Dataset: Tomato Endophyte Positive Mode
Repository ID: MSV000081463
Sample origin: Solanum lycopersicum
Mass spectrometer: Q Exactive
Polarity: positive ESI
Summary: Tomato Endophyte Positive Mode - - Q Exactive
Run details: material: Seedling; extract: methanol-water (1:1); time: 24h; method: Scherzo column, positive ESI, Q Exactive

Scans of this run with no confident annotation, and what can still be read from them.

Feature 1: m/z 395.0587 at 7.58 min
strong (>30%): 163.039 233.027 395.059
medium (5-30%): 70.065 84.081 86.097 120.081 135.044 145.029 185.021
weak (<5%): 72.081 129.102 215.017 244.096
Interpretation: [M+Na]+ of C15H16O11; a weak lead is 2-O-caffeoylglucaric acid, O=C(C=Cc1ccc(O)c(O)c1)OC(C(=O)O)C(O)C(O)C(O)C(=O)O or something close to it.
Structure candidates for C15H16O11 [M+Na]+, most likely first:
- 2-O-caffeoylglucaric acid, O=C(C=Cc1ccc(O)c(O)c1)OC(C(=O)O)C(O)C(O)C(O)C(=O)O, p=0.39
- O=C(C=Cc1ccc(O)c(O)c1)OC(=O)C(O)C(O)C(O)C(O)C(=O)O, p=0.04
- none of these, p=0.57
Annotated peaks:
- m/z 395.059 C15H16NaO11+ precursor
- m/z 233.027 C6H10NaO8+
- m/z 215.017 C6H8NaO7+
- m/z 185.021 C9H6NaO3+
- m/z 163.039 C9H7O3+
- m/z 145.029 C9H5O2+
- m/z 135.044 C8H7O2+

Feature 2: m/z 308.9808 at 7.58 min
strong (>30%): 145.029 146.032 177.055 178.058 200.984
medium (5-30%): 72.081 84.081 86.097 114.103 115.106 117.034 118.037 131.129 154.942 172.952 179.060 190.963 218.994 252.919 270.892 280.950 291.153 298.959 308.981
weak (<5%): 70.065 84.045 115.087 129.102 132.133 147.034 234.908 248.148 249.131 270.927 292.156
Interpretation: Mass differences fit C2H4 to 280.950, C4H8 to 252.919. Low-mass fragments fit 86.097 C5H12N+, 84.081 C5H10N+, 72.081 C4H10N+. Formula: undetermined. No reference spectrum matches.

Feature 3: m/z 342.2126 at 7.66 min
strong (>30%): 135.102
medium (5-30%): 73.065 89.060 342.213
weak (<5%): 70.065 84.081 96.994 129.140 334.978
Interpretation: Ion formula probably C14H32NO8+.
Annotated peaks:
- m/z 342.213 C14H32NO8+ precursor
- m/z 135.102 C6H15O3+
- m/z 89.060 C4H9O2+
- m/z 73.065 C4H9O+

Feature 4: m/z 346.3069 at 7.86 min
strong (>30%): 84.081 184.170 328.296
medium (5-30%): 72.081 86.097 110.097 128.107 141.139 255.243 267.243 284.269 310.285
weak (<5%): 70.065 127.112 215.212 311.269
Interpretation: Ion C18H40N3O3+, likely [M+H]+ of C18H39N3O3; structure open.
Annotated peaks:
- m/z 328.296 C18H38N3O2+
- m/z 311.269 C18H35N2O2+
- m/z 310.285 C18H36N3O+
- m/z 284.269 C16H34N3O+
- m/z 267.243 C16H31N2O+
- m/z 255.243 C15H31N2O+
- m/z 184.170 C11H22NO+
- m/z 141.139 C8H17N2+
- m/z 128.107 C7H14NO+
- m/z 110.097 C7H12N+
- m/z 86.097 C5H12N+
- m/z 84.081 C5H10N+
- m/z 72.081 C4H10N+
- m/z 70.065 C4H8N+

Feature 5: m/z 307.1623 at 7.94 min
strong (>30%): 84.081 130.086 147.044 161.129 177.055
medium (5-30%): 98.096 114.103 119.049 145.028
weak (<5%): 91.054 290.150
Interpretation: Ion formula probably C14H24N2NaO4+. This ion alone may not settle the call.
Annotated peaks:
- m/z 161.129 C7H17N2O2+
- m/z 147.044 C9H7O2+
- m/z 145.028 C9H5O2+
- m/z 130.086 C6H12NO2+
- m/z 119.049 C8H7O+
- m/z 98.096 C6H12N+
- m/z 91.054 C7H7+
- m/z 84.081 C5H10N+

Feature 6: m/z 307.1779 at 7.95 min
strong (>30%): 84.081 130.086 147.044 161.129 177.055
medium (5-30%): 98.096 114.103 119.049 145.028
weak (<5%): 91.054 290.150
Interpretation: Tentatively Feruloyl agmatine, COc1cc(C=CC(=O)NCCCCNC(=N)N)ccc1O (C15H22N4O3, [M+H]+).
Structure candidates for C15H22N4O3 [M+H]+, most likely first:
- Feruloyl agmatine, COc1cc(C=CC(=O)NCCCCNC(=N)N)ccc1O, p=0.67
- COc1cc(C=CC(=O)NC(N)=NCCCCN)ccc1O, p=0.06
- none of these, p=0.27
Annotated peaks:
- m/z 177.055 C10H9O3+
- m/z 161.129 C7H17N2O2+
- m/z 147.044 C9H7O2+
- m/z 145.028 C9H5O2+
- m/z 130.086 C6H12NO2+
- m/z 119.049 C8H7O+
- m/z 114.103 C5H12N3+
- m/z 98.096 C6H12N+
- m/z 84.081 C5H10N+

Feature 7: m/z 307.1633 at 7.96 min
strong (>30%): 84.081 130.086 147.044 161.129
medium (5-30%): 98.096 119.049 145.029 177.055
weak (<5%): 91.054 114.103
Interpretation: Ion formula probably C14H24N2NaO4+. This ion alone may not settle the call.
Annotated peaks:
- m/z 161.129 C7H17N2O2+
- m/z 147.044 C9H7O2+
- m/z 145.029 C9H5O2+
- m/z 130.086 C6H12NO2+
- m/z 119.049 C8H7O+
- m/z 98.096 C6H12N+
- m/z 91.054 C7H7+
- m/z 84.081 C5H10N+

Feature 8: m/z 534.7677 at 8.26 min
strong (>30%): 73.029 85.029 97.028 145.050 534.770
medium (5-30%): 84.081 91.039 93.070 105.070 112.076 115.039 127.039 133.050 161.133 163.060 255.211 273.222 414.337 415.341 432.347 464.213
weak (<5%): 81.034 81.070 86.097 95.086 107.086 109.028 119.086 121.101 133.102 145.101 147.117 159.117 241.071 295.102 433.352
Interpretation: Low-mass fragments fit 161.133 C12H17+, 159.117 C12H15+, 147.117 C11H15+, 145.101 C11H13+, 145.050 C6H9O4+, 133.102 C10H13+, 127.039 C6H7O3+, 121.101 C9H13+, 119.086 C9H11+, 115.039 C5H7O3+, 112.076 C6H10NO+, 109.028 C6H5O2+, 107.086 C8H11+, 105.070 C8H9+, 97.028 C5H5O2+, 95.086 C7H11+, 93.070 C7H9+, 91.039 C3H7O3+, 86.097 C5H12N+, 85.029 C4H5O2+, 84.081 C5H10N+, 81.070 C6H9+, 81.034 C5H5O+, 73.029 C3H5O2+. Often a marker: 84.081 (lysine or pipecolate immonium); isomers are possible. Formula: undetermined. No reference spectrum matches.

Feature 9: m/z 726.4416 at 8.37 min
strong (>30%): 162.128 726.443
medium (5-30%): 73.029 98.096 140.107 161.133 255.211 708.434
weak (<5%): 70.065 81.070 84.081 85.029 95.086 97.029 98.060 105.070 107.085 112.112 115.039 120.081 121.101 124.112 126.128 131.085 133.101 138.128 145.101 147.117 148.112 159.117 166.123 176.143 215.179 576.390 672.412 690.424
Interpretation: Ion C38H64NO12+, likely [M+H]+ of C38H63NO12; structure open.
Annotated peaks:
- m/z 726.443 C38H64NO12+ precursor
- m/z 708.434 C38H62NO11+
- m/z 690.424 C38H60NO10+
- m/z 576.390 C33H54NO7+
- m/z 255.211 C19H27+
- m/z 215.179 C16H23+
- m/z 166.123 C10H16NO+
- m/z 162.128 C11H16N+
- m/z 161.133 C12H17+
- m/z 159.117 C12H15+
- m/z 147.117 C11H15+
- m/z 145.101 C11H13+
- m/z 140.107 C8H14NO+
- m/z 138.128 C9H16N+
- m/z 133.101 C10H13+
- m/z 131.085 C10H11+
- m/z 126.128 C8H16N+
- m/z 124.112 C8H14N+
- m/z 120.081 C8H10N+
- m/z 115.039 C5H7O3+
- m/z 112.112 C7H14N+
- m/z 107.085 C8H11+
- m/z 105.070 C8H9+
- m/z 98.096 C6H12N+
- m/z 98.060 C5H8NO+
- m/z 97.029 C5H5O2+
- m/z 95.086 C7H11+
- m/z 85.029 C4H5O2+
- m/z 84.081 C5H10N+
- m/z 81.070 C6H9+
- m/z 73.029 C3H5O2+
- m/z 70.065 C4H8N+

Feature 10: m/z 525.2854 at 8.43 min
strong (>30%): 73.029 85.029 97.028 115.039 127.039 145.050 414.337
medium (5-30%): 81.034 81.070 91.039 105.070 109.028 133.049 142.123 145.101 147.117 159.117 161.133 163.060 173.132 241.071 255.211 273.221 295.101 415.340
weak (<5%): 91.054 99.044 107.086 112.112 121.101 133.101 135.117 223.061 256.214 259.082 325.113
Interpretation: Low-mass fragments fit 173.132 C13H17+, 163.060 C6H11O5+, 161.133 C12H17+, 159.117 C12H15+, 147.117 C11H15+, 145.101 C11H13+, 145.050 C6H9O4+, 142.123 C8H16NO+, 127.039 C6H7O3+, 115.039 C5H7O3+, 109.028 C6H5O2+, 105.070 C8H9+, 97.028 C5H5O2+, 91.039 C3H7O3+, 85.029 C4H5O2+, 81.070 C6H9+, 81.034 C5H5O+, 73.029 C3H5O2+. Often a marker: 163.060 (hexose oxonium); isomers are possible. Formula: undetermined. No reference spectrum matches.

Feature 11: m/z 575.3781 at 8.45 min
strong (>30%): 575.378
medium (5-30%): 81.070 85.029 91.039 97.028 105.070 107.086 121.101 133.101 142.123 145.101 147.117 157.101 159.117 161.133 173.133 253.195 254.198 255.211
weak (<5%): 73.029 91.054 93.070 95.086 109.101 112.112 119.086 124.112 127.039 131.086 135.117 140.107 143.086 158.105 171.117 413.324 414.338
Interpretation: Low-mass fragments fit 173.133 C13H17+, 171.117 C13H15+, 161.133 C12H17+, 159.117 C12H15+, 157.101 C12H13+, 147.117 C11H15+, 145.101 C11H13+, 143.086 C11H11+, 142.123 C8H16NO+, 140.107 C8H14NO+, 135.117 C10H15+, 133.101 C10H13+, 131.086 C10H11+, 127.039 C6H7O3+, 124.112 C8H14N+, 121.101 C9H13+, 119.086 C9H11+, 112.112 C7H14N+, 109.101 C8H13+, 107.086 C8H11+, 105.070 C8H9+, 97.028 C5H5O2+, 95.086 C7H11+, 93.070 C7H9+, 91.054 C7H7+, 91.039 C3H7O3+, 85.029 C4H5O2+, 81.070 C6H9+, 73.029 C3H5O2+. Often a marker: 91.054 (benzyl or tropylium); isomers are possible. Formula: undetermined. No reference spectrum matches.

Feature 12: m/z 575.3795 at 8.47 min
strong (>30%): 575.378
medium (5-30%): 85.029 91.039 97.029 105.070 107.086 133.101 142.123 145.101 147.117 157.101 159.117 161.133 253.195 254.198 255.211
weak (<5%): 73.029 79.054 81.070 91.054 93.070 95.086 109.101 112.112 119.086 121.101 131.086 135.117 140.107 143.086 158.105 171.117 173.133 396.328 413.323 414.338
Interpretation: Low-mass fragments fit 173.133 C13H17+, 171.117 C13H15+, 161.133 C12H17+, 159.117 C12H15+, 157.101 C12H13+, 147.117 C11H15+, 145.101 C11H13+, 143.086 C11H11+, 142.123 C8H16NO+, 140.107 C8H14NO+, 135.117 C10H15+, 133.101 C10H13+, 131.086 C10H11+, 121.101 C9H13+, 119.086 C9H11+, 112.112 C7H14N+, 109.101 C8H13+, 107.086 C8H11+, 105.070 C8H9+, 97.029 C5H5O2+, 95.086 C7H11+, 93.070 C7H9+, 91.054 C7H7+, 91.039 C3H7O3+, 85.029 C4H5O2+, 81.070 C6H9+, 79.054 C6H7+, 73.029 C3H5O2+. Often a marker: 91.054 (benzyl or tropylium); isomers are possible. Formula: undetermined. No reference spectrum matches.

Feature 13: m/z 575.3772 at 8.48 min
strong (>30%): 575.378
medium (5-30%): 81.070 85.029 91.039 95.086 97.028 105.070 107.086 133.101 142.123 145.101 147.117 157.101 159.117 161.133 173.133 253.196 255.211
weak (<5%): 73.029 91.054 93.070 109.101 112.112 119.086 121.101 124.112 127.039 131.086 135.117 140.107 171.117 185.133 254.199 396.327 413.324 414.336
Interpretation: Mass differences fit C6H10O5 to 413.324. Low-mass fragments fit 173.133 C13H17+, 171.117 C13H15+, 161.133 C12H17+, 159.117 C12H15+, 157.101 C12H13+, 147.117 C11H15+, 145.101 C11H13+, 142.123 C8H16NO+, 140.107 C8H14NO+, 135.117 C10H15+, 133.101 C10H13+, 131.086 C10H11+, 127.039 C6H7O3+, 124.112 C8H14N+, 121.101 C9H13+, 119.086 C9H11+, 112.112 C7H14N+, 109.101 C8H13+, 107.086 C8H11+, 105.070 C8H9+, 97.028 C5H5O2+, 95.086 C7H11+, 93.070 C7H9+, 91.054 C7H7+, 91.039 C3H7O3+, 85.029 C4H5O2+, 81.070 C6H9+, 73.029 C3H5O2+. Often a marker: 91.054 (benzyl or tropylium); isomers are possible. Formula: undetermined. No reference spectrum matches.

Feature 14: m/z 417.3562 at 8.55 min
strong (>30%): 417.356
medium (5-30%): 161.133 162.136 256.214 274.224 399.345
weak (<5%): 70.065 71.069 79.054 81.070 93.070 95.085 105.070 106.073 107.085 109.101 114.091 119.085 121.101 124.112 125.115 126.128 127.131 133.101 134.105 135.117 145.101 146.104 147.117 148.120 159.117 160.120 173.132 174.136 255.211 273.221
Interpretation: Mass differences fit H2O to 399.345. Low-mass fragments fit 173.132 C13H17+, 161.133 C12H17+, 159.117 C12H15+, 147.117 C11H15+, 145.101 C11H13+, 135.117 C10H15+, 133.101 C10H13+, 126.128 C8H16N+, 124.112 C8H14N+, 121.101 C9H13+, 119.085 C9H11+, 114.091 C6H12NO+, 109.101 C8H13+, 107.085 C8H11+, 105.070 C8H9+, 95.085 C7H11+, 93.070 C7H9+, 81.070 C6H9+, 70.065 C4H8N+. Often a marker: 70.065 (proline immonium); isomers are possible. Formula: undetermined. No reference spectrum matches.

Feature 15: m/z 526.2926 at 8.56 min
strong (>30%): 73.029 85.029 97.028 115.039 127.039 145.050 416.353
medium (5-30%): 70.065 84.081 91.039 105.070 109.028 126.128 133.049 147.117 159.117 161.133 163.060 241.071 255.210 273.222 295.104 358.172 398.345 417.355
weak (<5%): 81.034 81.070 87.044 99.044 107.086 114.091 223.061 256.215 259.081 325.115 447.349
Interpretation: Low-mass fragments fit 161.133 C12H17+, 159.117 C12H15+, 147.117 C11H15+, 127.039 C6H7O3+, 126.128 C8H16N+, 115.039 C5H7O3+, 109.028 C6H5O2+, 105.070 C8H9+, 97.028 C5H5O2+, 91.039 C3H7O3+, 85.029 C4H5O2+, 84.081 C5H10N+, 73.029 C3H5O2+, 70.065 C4H8N+. Formula: undetermined. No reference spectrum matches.

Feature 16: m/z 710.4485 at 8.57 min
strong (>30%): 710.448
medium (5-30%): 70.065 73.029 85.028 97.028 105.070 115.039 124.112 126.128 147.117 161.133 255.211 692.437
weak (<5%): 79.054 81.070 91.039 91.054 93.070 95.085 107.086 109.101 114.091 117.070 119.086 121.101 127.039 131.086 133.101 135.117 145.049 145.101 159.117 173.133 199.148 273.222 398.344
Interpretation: [M+H]+ of C38H63NO11; a weak lead is CC1CCC2(NC1)OC1CC3C4CCC5CC(OC6OC(CO)C(OC7OCC(O)C(O)C7O)C(O)C6O)CCC5(C)C4CCC3(C)C1C2C or something close to it.
Structure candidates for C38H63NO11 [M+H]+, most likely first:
- CC1CCC2(NC1)OC1CC3C4CCC5CC(OC6OC(CO)C(OC7OCC(O)C(O)C7O)C(O)C6O)CCC5(C)C4CCC3(C)C1C2C, p=0.33
- CC1CCC2(NC1)OC1CC3C4CCC5CC(OC6OC(CO)C(O)C(OC7OCC(O)C(O)C7O)C6O)CCC5(C)C4CCC3(C)C1C2C, p=0.04
- CC1CCC2(NC1)OC1CC3C4CCC5CC(OC6OC(COC7OCC(O)C(O)C7O)C(O)C(O)C6O)CCC5(C)C4CCC3(C)C1C2C, p=0.03
- none of these, p=0.60
Annotated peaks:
- m/z 710.448 C38H64NO11+ precursor
- m/z 692.437 C38H62NO10+
- m/z 273.222 C19H29O+
- m/z 255.211 C19H27+
- m/z 199.148 C15H19+
- m/z 173.133 C13H17+
- m/z 161.133 C12H17+
- m/z 159.117 C12H15+
- m/z 147.117 C11H15+
- m/z 145.101 C11H13+
- m/z 145.049 C6H9O4+
- m/z 135.117 C10H15+
- m/z 133.101 C10H13+
- m/z 131.086 C10H11+
- m/z 127.039 C6H7O3+
- m/z 126.128 C8H16N+
- m/z 124.112 C8H14N+
- m/z 121.101 C9H13+
- m/z 119.086 C9H11+
- m/z 117.070 C9H9+
- m/z 115.039 C5H7O3+
- m/z 114.091 C6H12NO+
- m/z 109.101 C8H13+
- m/z 107.086 C8H11+
- m/z 105.070 C8H9+
- m/z 97.028 C5H5O2+
- m/z 95.085 C7H11+
- m/z 93.070 C7H9+
- m/z 91.054 C7H7+
- m/z 91.039 C3H7O3+
- m/z 85.028 C4H5O2+
- m/z 81.070 C6H9+
- m/z 79.054 C6H7+
- m/z 73.029 C3H5O2+
- m/z 70.065 C4H8N+
